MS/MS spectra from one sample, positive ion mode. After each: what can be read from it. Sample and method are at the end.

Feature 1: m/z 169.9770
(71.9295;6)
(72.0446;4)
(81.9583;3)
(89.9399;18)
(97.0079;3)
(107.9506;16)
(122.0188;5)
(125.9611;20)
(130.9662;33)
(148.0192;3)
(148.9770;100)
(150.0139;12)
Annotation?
Reads as inorganic or metal-containing ion. (p = 0.80). Eluted at 0.1 min.

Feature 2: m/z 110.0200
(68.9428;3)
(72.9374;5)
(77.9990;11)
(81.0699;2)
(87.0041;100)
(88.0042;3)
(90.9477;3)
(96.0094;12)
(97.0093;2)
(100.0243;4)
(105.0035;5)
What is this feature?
Likely magnesium adduct ion: MgC2H4N3O+. (p = 0.92). Eluted at 0.1 min.

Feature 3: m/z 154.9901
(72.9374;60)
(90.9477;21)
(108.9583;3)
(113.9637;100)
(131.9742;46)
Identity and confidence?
Reads as inorganic or metal-containing ion. (p = 0.80). Eluted at 0.1 min.

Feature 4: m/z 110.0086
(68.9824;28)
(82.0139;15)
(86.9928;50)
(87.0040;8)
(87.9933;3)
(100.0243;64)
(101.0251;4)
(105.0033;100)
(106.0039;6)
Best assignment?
Likely magnesium adduct ion: MgC3H4NO2+. (p = 0.96). Eluted at 0.2 min.

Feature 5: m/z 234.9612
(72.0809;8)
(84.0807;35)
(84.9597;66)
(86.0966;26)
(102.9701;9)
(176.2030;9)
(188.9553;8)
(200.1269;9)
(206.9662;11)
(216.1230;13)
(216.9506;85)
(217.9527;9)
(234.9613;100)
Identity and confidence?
Reads as inorganic or metal-containing ion. This scan alone may not settle the call. (p = 0.78). Eluted at 0.2 min.

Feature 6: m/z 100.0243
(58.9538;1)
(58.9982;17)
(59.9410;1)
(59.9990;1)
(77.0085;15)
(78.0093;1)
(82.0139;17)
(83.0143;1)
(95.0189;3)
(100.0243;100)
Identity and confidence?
Likely magnesium adduct ion: MgC2H6NO2+. (p = 0.88). Eluted at 0.2 min.

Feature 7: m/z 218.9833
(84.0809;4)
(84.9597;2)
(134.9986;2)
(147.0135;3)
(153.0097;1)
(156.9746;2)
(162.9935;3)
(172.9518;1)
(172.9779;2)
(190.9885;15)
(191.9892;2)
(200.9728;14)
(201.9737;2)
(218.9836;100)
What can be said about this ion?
Tentative composition C7H4N2NaO3S+. This spectrum alone may not be enough to confirm it. (p = 0.69). Eluted at 0.2 min.
Peaks: 134.9986 C4H4N2NaS+; 162.9935 C5H4N2NaOS+; 190.9885 C6H4N2NaO2S+; 218.9836 precursor

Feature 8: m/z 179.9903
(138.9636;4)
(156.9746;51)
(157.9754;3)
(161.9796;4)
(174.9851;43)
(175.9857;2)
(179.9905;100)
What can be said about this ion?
Reads as inorganic or metal-containing ion. (p = 0.80). Eluted at 0.2 min.

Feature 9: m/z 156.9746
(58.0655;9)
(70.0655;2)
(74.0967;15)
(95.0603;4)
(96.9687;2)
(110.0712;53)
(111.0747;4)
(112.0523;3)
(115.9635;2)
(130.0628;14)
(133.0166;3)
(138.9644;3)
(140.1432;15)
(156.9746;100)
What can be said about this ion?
No annotation. Eluted at 0.2 min.

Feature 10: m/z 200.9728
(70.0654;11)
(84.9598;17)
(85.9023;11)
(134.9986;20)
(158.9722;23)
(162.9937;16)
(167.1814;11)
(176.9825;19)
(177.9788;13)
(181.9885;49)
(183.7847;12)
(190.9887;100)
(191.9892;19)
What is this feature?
Likely calcium adduct ion: CaC8H3NO3+. This scan alone may not settle the call. (p = 0.91). Eluted at 0.3 min.

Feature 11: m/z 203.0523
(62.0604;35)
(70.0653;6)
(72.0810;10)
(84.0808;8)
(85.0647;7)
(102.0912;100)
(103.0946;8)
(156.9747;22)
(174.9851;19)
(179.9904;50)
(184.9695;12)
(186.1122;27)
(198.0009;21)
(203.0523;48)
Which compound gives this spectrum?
Tentative composition C6H12NaO6+. Some main peaks are unassigned, so the spectrum may be mixed. Eluted at 0.3 min.

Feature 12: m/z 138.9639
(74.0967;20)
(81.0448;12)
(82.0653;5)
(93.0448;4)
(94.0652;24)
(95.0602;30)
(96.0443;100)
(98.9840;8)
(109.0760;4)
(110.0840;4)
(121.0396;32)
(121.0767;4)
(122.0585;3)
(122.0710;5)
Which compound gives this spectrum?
Unassigned. Eluted at 0.3 min.

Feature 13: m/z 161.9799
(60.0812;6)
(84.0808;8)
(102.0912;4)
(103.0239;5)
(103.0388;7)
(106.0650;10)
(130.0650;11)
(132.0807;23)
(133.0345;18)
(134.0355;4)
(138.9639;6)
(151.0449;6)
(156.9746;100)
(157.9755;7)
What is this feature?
Not annotated. Eluted at 0.3 min.

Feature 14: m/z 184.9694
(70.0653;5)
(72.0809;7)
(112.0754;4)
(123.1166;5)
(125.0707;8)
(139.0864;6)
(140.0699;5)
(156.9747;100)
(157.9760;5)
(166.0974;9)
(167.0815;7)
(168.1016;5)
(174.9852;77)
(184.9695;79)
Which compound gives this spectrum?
Reads as inorganic or metal-containing ion. This scan alone may not settle the call. (p = 0.78). Eluted at 0.3 min.

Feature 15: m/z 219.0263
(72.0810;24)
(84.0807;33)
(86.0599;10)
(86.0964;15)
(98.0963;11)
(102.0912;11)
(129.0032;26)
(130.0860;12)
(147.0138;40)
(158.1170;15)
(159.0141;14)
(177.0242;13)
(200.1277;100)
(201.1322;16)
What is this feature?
Low-mass fragments fit 86.0599 C4H8NO+. Eluted at 0.3 min.

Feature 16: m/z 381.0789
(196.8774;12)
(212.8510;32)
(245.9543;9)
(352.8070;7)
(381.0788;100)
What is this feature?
Reads as inorganic or metal-containing ion. (p = 0.65). Eluted at 0.3 min.

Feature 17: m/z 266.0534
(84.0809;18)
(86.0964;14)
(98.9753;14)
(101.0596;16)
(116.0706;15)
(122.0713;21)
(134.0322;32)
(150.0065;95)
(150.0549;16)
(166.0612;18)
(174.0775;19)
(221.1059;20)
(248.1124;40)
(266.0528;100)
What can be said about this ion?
[M+K]+ of C9H13N3O4; best candidate, uncertain: Deoxycytidine, N=c1ccn(C2CC(O)C(CO)O2)c(O)n1. (p = 0.55). Eluted at 0.3 min.
Peaks: 84.0809 C5H10N+; 86.0964 C5H12N+; 101.0596 C5H9O2+; 116.0706 C5H10NO2+; 122.0713 C6H8N3+; 150.0065 C4H5KN3O+; 150.0549 C8H8NO2+; 166.0612 C7H8N3O2+; 266.0528 precursor
Chance of each structure for C9H13N3O4 [M+K]+: Deoxycytidine, N=c1ccn(C2CC(O)C(CO)O2)c(O)n1 (0.55); none of these (0.45)

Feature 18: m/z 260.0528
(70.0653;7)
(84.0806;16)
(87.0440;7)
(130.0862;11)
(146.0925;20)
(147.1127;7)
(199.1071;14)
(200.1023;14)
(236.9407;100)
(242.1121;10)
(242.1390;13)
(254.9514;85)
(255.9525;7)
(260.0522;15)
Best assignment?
Tentative composition C6H15NO8P+. This spectrum alone may not be enough to confirm it. Some main peaks are unassigned, so the spectrum may be mixed. Eluted at 0.3 min.

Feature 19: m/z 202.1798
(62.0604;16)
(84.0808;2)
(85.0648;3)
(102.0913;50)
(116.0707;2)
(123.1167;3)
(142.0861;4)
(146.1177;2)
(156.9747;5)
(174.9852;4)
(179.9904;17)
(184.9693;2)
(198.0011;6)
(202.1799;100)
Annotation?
[M+H]+ of C11H23NO2; probably 4-Hydroxy-1-(2-hydroxyethyl)-2,2,6,6-tetramethylpiperidine, CC1(C)CC(O)CC(C)(C)N1CCO or a near isomer. (p = 0.71). Eluted at 0.3 min.
Peaks: 62.0604 C2H8NO+; 84.0808 C5H10N+; 85.0648 C5H9O+; 102.0913 C5H12NO+; 123.1167 C9H15+; 202.1799 precursor
Chance of each structure for C11H23NO2 [M+H]+: 4-Hydroxy-1-(2-hydroxyethyl)-2,2,6,6-tetramethylpiperidine, CC1(C)CC(O)CC(C)(C)N1CCO (0.44); 1-(2-hydroxyethyl)-2,2,5,5-tetramethylpiperidin-4-ol, CC1(C)CN(CCO)C(C)(C)CC1O (0.07); 2,2-diethyl-1-hydroxy-6,6-dimethylpiperidin-4-ol, CCC1(CC)CC(O)CC(C)(C)N1O (0.03); 1-hydroxy-2,2,6-trimethyl-6-propylpiperidin-4-ol, CCCC1(C)CC(O)CC(C)(C)N1O (0.03); none of these (0.43)

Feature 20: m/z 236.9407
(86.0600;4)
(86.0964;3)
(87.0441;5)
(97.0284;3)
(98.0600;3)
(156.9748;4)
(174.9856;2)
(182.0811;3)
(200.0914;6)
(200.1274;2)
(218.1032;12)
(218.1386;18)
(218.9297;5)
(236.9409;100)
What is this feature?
Reads as inorganic or metal-containing ion. This scan alone may not settle the call. (p = 0.78). Eluted at 0.3 min.

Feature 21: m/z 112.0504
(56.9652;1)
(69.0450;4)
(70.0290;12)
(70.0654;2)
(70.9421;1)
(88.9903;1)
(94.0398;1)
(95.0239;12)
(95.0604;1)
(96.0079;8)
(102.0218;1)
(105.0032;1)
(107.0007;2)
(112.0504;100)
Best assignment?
Likely Cytosine, N=c1ccnc(O)[nH]1 (C4H5N3O, [M+H]+). Class: Diazines. (p = 0.72). Eluted at 0.3 min.
Peaks: 69.0450 C3H5N2+; 70.0290 C3H4NO+; 94.0398 C4H4N3+; 95.0239 C4H3N2O+; 112.0504 precursor
Chance of each structure for C4H5N3O [M+H]+: Cytosine, N=c1ccnc(O)[nH]1 (0.72); Isocytosine, Nc1nc(=O)cc[nH]1 (0.04); none of these (0.24)

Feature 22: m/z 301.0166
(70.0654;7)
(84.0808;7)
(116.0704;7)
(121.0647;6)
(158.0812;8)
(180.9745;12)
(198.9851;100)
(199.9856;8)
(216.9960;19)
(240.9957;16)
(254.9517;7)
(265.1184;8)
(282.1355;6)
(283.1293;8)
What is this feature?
Precursor loses C2H4O2 to 240.9957. Low-mass fragments fit 84.0808 C5H10N+, 70.0654 C4H8N+. Eluted at 0.4 min.

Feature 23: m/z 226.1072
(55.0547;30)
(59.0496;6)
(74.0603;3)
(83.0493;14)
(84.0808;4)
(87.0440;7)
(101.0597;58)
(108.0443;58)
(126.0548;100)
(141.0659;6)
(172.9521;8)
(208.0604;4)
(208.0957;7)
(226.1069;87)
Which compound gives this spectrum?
Ion C11H16NO4+, likely [M+H]+ of C11H15NO4; structure open. (p = 0.77). Eluted at 0.4 min.
Peaks: 55.0547 C4H7+; 59.0496 C3H7O+; 83.0493 C5H7O+; 84.0808 C5H10N+; 87.0440 C4H7O2+; 101.0597 C5H9O2+; 108.0443 C6H6NO+; 126.0548 C6H8NO2+; 226.1069 precursor
Chance of each structure for C11H15NO4 [M+H]+: 5-(3-hydroxy-2-methyl-4-oxo-1-pyridinyl)pentanoic acid, Cc1c(O)c(=O)ccn1CCCCC(=O)O (0.24); none of these (0.76)

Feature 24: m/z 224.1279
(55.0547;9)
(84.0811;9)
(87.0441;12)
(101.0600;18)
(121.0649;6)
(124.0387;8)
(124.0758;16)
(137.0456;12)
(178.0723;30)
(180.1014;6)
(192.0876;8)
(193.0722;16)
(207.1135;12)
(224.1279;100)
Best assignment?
Tentative composition C12H18NO3+. (p = 0.85). Eluted at 0.4 min.
Peaks: 55.0547 C4H7+; 84.0811 C5H10N+; 87.0441 C4H7O2+; 101.0600 C5H9O2+; 121.0649 C8H9O+; 124.0387 C6H6NO2+; 124.0758 C7H10NO+; 180.1014 C10H14NO2+; 224.1279 precursor

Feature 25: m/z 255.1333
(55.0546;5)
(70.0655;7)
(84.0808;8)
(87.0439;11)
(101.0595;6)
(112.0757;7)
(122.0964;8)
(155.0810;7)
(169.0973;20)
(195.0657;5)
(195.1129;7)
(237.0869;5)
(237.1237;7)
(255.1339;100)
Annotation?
Composition C12H19N2O4+; not identified further. This scan alone may not settle the call. (p = 0.92). Eluted at 0.5 min.
Peaks: 55.0546 C4H7+; 70.0655 C4H8N+; 84.0808 C5H10N+; 87.0439 C4H7O2+; 101.0595 C5H9O2+; 112.0757 C6H10NO+; 122.0964 C8H12N+; 155.0810 C7H11N2O2+; 169.0973 C8H13N2O2+; 195.0657 C10H11O4+; 195.1129 C10H15N2O2+; 237.1237 C12H17N2O3+; 255.1339 precursor
Chance of each structure for C12H18N2O4 [M+H]+: Pyridosine, Cc1cc(=O)c(O)cn1CCCCC(N)C(=O)O (0.15); Furosine, NC(CCCCNCC(=O)c1ccco1)C(=O)O (0.09); none of these (0.76)

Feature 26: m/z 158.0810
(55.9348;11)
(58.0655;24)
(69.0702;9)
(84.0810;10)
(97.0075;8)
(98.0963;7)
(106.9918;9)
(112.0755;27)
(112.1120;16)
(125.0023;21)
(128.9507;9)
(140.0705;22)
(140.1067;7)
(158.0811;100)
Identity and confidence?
Ion C7H12NO3+, likely [M+H]+ of C7H11NO3; structure open. (p = 0.80). Eluted at 0.5 min.
Peaks: 58.0655 C3H8N+; 69.0702 C5H9+; 84.0810 C5H10N+; 112.0755 C6H10NO+; 140.0705 C7H10NO2+; 158.0811 precursor

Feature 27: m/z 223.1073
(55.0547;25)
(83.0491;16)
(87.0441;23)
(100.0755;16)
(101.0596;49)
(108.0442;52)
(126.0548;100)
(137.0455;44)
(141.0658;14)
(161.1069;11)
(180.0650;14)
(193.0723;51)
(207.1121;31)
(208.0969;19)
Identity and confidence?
Tentative composition C11H15N2O3+. (p = 0.53). Eluted at 0.5 min.
Peaks: 55.0547 C4H7+; 83.0491 C5H7O+; 87.0441 C4H7O2+; 100.0755 C5H10NO+; 101.0596 C5H9O2+; 108.0442 C6H6NO+; 126.0548 C6H8NO2+; 141.0658 C6H9N2O2+; 161.1069 C10H13N2+; 180.0650 C9H10NO3+

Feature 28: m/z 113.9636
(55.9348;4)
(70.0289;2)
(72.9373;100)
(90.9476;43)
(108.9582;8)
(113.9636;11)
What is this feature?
Likely iron adduct ion: FeC2H4NO+. (p = 0.97). Eluted at 0.5 min.

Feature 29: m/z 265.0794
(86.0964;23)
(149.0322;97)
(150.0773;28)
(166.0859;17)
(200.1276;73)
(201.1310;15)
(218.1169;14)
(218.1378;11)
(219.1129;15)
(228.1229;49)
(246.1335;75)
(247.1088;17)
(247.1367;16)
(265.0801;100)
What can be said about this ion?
Likely Thymidine, Cc1cn(C2CC(O)C(CO)O2)c(=O)[nH]c1=O (C10H14N2O5, [M+Na]+). Eluted at 0.5 min.

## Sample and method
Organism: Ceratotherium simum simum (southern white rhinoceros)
Acquired on: Q Exactive
Material: feces
Method: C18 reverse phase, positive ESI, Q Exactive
Setting: zoo
Latitude and longitude as deposited: 32.88 N, 117.23 W
Health: healthy
Extract: methanol-water (1:1)
Sex: female
Dataset: SD Zoo - Rhino fecal samples 2019
Tags: Rhino, fecal
MassIVE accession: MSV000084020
